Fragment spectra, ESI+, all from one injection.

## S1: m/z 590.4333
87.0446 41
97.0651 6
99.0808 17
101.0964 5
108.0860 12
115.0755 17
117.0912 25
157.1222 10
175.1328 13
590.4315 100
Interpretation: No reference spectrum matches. Formula: undetermined. By mass alone: 157.1222 C9H17O2+, 117.0912 C6H13O2+, 115.0755 C6H11O2+, 101.0964 C6H13O+, 99.0808 C6H11O+, 97.0651 C6H9O+, 87.0446 C4H7O2+. RT 7.4 min.

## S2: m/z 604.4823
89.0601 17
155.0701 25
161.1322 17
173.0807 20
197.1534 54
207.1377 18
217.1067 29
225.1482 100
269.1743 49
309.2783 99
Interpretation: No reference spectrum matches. Formula: undetermined. By mass alone: 173.0807 C8H13O4+, 161.1322 C12H17+, 155.0701 C8H11O3+, 89.0601 C4H9O2+. Commonly read as 89.0601 (polyethylene glycol unit), though other structures fit. RT 7.5 min.

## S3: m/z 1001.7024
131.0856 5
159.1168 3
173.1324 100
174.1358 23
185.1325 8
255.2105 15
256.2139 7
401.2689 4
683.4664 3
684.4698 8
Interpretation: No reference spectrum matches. Formula: undetermined. By mass alone: 173.1324 C13H17+, 131.0856 C10H11+. RT 7.7 min.

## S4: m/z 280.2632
81.0704 79 C6H9+
83.0861 52 C6H11+
95.0859 100 C7H11+
97.1016 39 C7H13+
109.1015 75 C8H13+
121.1014 31 C9H13+
123.1170 32 C9H15+
245.2262 74 C18H29+
263.2367 84 C18H31O+
280.2633 54 C18H34NO+ precursor
Interpretation: Likely the lipid FA 18:2 amide (C18H33NO, [M+H]+). RT 7.0 min.

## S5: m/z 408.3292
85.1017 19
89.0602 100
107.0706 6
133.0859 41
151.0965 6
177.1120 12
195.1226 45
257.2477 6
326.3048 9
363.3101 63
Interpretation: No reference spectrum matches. Formula: undetermined. By mass alone: 151.0965 C6H15O4+, 133.0859 C6H13O3+, 107.0706 C4H11O3+, 89.0602 C4H9O2+, 85.1017 C6H13+. Commonly read as 133.0859 (polyethylene glycol unit), 89.0602 (polyethylene glycol unit), though other structures fit. RT 7.2 min.

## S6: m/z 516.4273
119.0856 8 C9H11+
137.0596 7 C8H9O2+
161.1323 15 C12H17+
179.1429 9 C12H19O+
197.1535 52 C12H21O2+
207.1378 15 C13H19O2+
225.1483 100 C13H21O3+
269.1744 22 C15H25O4+
309.2785 7 C20H37O2+
475.3372 9
Interpretation: Best ion formula, uncertain: C29H58NO6+. This scan alone may not settle the call. RT 7.5 min.

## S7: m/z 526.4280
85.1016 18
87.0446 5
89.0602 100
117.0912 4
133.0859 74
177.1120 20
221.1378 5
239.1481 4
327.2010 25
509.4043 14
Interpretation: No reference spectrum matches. Formula: undetermined. By mass alone: 133.0859 C6H13O3+, 89.0602 C4H9O2+, 85.1016 C6H13+. Commonly read as 133.0859 (polyethylene glycol unit), 89.0602 (polyethylene glycol unit), though other structures fit. RT 7.1 min.

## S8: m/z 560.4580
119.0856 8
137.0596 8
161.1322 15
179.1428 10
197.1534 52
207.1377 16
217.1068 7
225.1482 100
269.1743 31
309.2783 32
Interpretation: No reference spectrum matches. Formula: undetermined. By mass alone: 161.1322 C12H17+, 119.0856 C9H11+. RT 7.5 min.

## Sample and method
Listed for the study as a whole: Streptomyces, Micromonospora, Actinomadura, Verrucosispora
Instrument: Q Exactive
Time: 7 days
Method: Q Exactive, C18, positive mode
Material: bacterial culture crude extract
Medium: medium A1
Extract: ethyl acetate
Strain: PTE-001
Study: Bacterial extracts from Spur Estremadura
